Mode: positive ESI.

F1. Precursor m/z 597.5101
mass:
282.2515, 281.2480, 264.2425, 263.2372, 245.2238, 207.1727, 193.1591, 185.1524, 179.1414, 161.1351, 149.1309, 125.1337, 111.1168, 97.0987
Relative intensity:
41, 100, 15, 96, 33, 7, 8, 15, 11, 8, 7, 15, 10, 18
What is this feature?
The ion is C36H69O6+. A better scan would help confirm this. (p = 0.92). Retention time: 360 s.
Assigned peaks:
- 111.1168 C8H15+
- 185.1524 C11H21O2+
- 193.1591 C13H21O+
- 207.1727 C14H23O+
- 263.2372 C18H31O+
- 281.2480 C18H33O2+

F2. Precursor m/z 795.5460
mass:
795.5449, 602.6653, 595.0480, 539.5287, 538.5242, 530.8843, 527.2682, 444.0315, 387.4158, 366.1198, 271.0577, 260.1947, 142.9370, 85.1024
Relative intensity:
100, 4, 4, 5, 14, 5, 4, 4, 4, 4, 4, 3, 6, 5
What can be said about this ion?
Tentative composition C39H80NaO14+. Another ion of the same compound would help confirm this. Retention time: 340 s.

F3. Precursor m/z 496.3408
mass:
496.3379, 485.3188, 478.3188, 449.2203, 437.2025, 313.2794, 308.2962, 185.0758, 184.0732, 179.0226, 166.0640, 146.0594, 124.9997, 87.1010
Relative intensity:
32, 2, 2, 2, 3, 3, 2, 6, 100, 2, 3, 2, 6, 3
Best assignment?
Tentative composition C24H51NO7P+. Likely class: Glycerophospholipids. (p = 0.87). Retention time: 357 s.
Assigned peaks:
- 124.9997 C2H6O4P+
- 184.0732 C5H15NO4P+
- 496.3379 C24H51NO7P+ (precursor)

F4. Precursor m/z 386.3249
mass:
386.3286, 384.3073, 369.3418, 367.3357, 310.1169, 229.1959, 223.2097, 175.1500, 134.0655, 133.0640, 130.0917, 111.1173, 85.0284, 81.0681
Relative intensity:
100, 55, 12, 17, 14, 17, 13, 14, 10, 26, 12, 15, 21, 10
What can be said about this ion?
Low-mass fragments fit 111.1173 C8H15+, 85.0284 C4H5O2+. No confident formula. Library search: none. Retention time: 345 s.

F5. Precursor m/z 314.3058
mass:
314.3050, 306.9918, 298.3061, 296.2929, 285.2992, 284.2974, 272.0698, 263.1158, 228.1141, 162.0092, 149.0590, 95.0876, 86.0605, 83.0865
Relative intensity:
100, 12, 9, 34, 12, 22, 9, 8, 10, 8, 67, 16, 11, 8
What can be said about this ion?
The ion is C19H40NO2+. Retention time: 357 s.

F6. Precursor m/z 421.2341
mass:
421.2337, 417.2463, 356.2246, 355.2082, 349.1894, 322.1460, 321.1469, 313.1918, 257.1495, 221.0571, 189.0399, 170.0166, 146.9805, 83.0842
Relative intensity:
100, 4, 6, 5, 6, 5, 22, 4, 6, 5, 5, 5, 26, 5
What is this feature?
Tentatively Tri(butoxyethyl)phosphate, CCCCOCCOP(=O)(OCCOCCCC)OCCOCCCC (C18H39O7P, [M+Na]+). Retention time: 357 s.

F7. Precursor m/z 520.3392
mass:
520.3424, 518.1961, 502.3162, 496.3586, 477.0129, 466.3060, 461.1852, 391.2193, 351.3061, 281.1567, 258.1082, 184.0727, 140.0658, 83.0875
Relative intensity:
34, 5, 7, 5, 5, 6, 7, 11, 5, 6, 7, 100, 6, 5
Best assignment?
Tentatively the lipid LPC 18:2 (C26H50NO7P, [M+H]+). (p = 0.58). Retention time: 340 s.
Assigned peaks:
- 184.0727 C5H15NO4P+
- 258.1082 C8H21NO6P+
- 466.3060 C26H45NO4P+ loss of 3 H2O
- 520.3424 C26H51NO7P+ (precursor)

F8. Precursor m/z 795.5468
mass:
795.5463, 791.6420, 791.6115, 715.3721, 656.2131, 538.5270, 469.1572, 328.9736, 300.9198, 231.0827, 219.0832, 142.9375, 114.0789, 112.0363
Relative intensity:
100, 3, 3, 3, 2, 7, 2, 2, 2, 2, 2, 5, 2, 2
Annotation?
Tentative composition C39H80NaO14+. Another ion of the same compound would help confirm this. Retention time: 342 s.

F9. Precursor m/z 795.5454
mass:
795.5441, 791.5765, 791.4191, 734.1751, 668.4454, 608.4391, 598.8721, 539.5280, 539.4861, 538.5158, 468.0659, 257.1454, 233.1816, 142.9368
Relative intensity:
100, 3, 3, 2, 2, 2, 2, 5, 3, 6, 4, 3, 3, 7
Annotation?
Tentative composition C39H80NaO14+. Another ion of the same compound would help confirm this. Retention time: 341 s.

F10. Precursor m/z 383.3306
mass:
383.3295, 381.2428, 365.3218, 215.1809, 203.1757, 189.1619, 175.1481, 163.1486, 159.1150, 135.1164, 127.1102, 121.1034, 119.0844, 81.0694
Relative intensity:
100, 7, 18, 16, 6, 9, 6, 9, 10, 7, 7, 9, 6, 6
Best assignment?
The ion is C27H43O+. Retention time: 319 s.

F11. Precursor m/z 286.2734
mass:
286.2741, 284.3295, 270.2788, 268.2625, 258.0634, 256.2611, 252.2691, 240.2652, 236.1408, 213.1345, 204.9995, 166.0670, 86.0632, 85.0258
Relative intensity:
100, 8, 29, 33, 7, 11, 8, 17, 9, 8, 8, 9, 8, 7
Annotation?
The ion is C17H36NO2+. Retention time: 324 s.

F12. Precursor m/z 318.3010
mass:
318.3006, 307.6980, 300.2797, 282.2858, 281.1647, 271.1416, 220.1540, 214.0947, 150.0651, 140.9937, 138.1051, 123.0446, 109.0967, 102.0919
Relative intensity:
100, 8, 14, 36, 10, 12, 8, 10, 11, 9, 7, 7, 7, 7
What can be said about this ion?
Tentative composition C18H40NO3+. Retention time: 317 s.

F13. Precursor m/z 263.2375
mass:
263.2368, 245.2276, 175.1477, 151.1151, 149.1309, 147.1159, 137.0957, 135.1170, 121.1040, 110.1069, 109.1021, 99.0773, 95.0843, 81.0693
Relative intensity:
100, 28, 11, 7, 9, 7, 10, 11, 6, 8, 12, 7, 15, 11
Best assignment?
The ion is C18H31O+. Retention time: 358 s.

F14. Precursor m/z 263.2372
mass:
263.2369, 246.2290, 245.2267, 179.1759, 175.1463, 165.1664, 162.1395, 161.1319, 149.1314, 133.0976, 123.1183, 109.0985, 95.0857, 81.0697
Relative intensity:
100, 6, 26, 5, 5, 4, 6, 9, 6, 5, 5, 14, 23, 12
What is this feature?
The ion is C18H31O+. A better scan would help confirm this. (p = 0.97). Retention time: 360 s.
Assigned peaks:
- 81.0697 C6H9+
- 95.0857 C7H11+
- 149.1314 C11H17+
- 161.1319 C12H17+
- 162.1395 C12H18+•
- 245.2267 C18H29+ loss of H2O
- 263.2369 C18H31O+ (precursor)

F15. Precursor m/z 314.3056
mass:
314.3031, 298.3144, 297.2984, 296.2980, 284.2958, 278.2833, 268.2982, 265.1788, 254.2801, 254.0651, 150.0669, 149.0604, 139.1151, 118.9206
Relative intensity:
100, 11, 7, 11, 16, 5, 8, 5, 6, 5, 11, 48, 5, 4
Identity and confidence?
C19H40NO2+; most likely C19H39NO2 as [M+H]+. No structure assigned. Retention time: 361 s.

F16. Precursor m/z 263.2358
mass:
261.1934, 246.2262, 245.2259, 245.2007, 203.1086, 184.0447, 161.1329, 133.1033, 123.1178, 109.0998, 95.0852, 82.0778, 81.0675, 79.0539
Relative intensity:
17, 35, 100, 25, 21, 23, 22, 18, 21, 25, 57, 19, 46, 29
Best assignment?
Low-mass fragments fit 161.1329 C12H17+, 95.0852 C7H11+, 79.0539 C6H7+. No confident formula. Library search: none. Retention time: 360 s.

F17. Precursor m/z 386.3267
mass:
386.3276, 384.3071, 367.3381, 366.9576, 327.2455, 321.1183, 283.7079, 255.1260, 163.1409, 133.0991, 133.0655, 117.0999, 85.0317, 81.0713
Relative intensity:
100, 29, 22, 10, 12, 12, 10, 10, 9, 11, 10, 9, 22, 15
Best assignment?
The ion is C22H44NO4+. A better scan would help confirm this. Retention time: 345 s.

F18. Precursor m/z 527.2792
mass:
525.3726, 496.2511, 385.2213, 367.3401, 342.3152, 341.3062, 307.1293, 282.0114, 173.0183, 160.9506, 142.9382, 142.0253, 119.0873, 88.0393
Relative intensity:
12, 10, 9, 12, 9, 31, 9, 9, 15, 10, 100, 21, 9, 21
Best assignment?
Low-mass fragments fit 88.0393 C3H6NO2+. No confident formula. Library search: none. Retention time: 338 s.

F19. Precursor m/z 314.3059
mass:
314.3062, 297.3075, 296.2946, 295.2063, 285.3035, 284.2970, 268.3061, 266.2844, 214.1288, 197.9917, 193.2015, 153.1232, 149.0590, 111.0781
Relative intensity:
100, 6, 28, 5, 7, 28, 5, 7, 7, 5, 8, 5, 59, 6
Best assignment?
Tentative composition C19H40NO2+. Retention time: 361 s.

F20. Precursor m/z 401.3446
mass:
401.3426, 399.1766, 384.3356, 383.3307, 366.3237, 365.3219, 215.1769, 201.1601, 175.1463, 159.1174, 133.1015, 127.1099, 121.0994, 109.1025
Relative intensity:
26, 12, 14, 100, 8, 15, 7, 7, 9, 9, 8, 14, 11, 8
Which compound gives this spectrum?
Mass differences fit 2 H2O to 365.3219. Low-mass fragments fit 133.1015 C10H13+. No confident formula. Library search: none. Retention time: 319 s.

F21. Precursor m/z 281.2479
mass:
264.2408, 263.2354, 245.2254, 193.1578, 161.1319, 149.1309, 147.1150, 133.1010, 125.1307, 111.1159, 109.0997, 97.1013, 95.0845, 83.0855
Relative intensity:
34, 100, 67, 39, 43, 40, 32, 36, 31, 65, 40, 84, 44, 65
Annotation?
C18H33O2+; most likely C18H32O2 as [M+H]+. No structure assigned. Likely class: Fatty Acyls. (p = 0.83). Retention time: 358 s.
Assigned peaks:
- 83.0855 C6H11+
- 95.0845 C7H11+
- 97.1013 C7H13+
- 111.1159 C8H15+
- 133.1010 C10H13+
- 193.1578 C13H21O+ loss of C5H12O
- 245.2254 C18H29+ loss of 2 H2O
- 263.2354 C18H31O+ loss of H2O

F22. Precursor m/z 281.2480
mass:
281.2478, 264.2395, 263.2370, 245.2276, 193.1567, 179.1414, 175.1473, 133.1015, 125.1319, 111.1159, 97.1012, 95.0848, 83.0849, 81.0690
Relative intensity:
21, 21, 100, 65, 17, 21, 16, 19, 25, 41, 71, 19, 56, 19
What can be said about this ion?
C18H33O2+; most likely C18H32O2 as [M+H]+. No structure assigned. Likely class: Fatty Acyls. (p = 0.84). Retention time: 359 s.
Assigned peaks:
- 81.0690 C6H9+
- 83.0849 C6H11+
- 95.0848 C7H11+
- 97.1012 C7H13+
- 111.1159 C8H15+
- 125.1319 C9H17+
- 133.1015 C10H13+
- 263.2370 C18H31O+ loss of H2O
- 281.2478 C18H33O2+ (precursor)

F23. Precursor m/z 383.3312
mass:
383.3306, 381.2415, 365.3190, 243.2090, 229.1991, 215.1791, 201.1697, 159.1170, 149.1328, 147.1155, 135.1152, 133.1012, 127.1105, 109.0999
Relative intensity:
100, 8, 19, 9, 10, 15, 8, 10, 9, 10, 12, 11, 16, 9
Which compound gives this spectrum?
The ion is C27H43O+. A better scan would help confirm this. Retention time: 318 s.

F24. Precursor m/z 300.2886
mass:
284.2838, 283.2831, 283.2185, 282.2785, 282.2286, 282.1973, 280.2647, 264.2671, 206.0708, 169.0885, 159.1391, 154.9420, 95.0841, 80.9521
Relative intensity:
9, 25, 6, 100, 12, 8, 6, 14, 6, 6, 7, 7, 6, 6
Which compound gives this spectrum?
C18H38NO2+; most likely C18H37NO2 as [M+H]+. No structure assigned. (p = 0.74). Retention time: 324 s.
Assigned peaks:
- 264.2671 C18H34N+ loss of 2 H2O
- 282.2785 C18H36NO+ loss of H2O

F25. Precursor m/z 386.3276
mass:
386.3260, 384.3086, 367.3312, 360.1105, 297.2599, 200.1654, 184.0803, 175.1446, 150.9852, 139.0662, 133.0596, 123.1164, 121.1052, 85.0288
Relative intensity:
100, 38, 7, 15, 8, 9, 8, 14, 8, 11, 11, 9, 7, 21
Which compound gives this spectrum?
Tentative composition C22H44NO4+. Retention time: 346 s.

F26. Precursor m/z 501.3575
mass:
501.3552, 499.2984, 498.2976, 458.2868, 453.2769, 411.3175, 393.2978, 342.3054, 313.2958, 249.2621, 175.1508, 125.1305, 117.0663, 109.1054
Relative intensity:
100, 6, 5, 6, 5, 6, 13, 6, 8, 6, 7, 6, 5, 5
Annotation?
Tentative composition C31H49O5+. Retention time: 352 s.

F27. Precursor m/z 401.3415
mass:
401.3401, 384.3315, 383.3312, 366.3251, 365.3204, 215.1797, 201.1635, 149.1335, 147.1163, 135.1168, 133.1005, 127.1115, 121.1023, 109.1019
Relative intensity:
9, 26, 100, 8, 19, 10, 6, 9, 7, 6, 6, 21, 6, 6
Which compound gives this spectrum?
[M+H]+ of C27H44O2; a weak lead is 24-oxocholesterol (LMST01010133), CC(C)C(=O)CCC(C)C1CCC2C3CC=C4CC(O)CCC4(C)C3CCC12C or something close to it. Likely class: Steroids and steroid derivatives. (p = 0.58). Retention time: 318 s.
Assigned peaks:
- 109.1019 C8H13+
- 127.1115 C8H15O+
- 133.1005 C10H13+
- 135.1168 C10H15+
- 147.1163 C11H15+
- 201.1635 C15H21+
- 215.1797 C16H23+
- 365.3204 C27H41+ loss of 2 H2O
- 383.3312 C27H43O+ loss of H2O
- 401.3401 C27H45O2+ (precursor)
Structure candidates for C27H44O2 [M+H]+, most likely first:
- 24-oxocholesterol (LMST01010133), CC(C)C(=O)CCC(C)C1CCC2C3CC=C4CC(O)CCC4(C)C3CCC12C (13%)
- none of these (87%)

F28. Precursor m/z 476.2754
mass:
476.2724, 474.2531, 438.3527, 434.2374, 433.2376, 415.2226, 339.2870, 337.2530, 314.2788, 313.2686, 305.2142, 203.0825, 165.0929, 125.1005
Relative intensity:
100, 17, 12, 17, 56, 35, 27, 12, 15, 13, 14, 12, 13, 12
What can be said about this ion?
The ion is C21H44NNaO7P+. Retention time: 357 s.

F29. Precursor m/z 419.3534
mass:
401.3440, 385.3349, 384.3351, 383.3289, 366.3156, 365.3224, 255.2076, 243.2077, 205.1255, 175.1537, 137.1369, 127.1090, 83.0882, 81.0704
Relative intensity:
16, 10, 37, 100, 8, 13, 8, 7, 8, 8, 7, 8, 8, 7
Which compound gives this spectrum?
C27H47O3+; most likely C27H46O3 as [M+H]+. No structure assigned. (p = 0.77). Retention time: 318 s.
Assigned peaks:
- 81.0704 C6H9+
- 383.3289 C27H43O+ loss of 2 H2O

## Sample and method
Organism: Homo sapiens
Mass spectrometer: impact
Extract: ethanol-water (9:1)
Material: feces
Time: day 12
Method: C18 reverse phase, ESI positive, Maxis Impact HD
Clinical group: healthy
Study: Malawi Legume Study
Keywords: Stool, metabolomics
Repository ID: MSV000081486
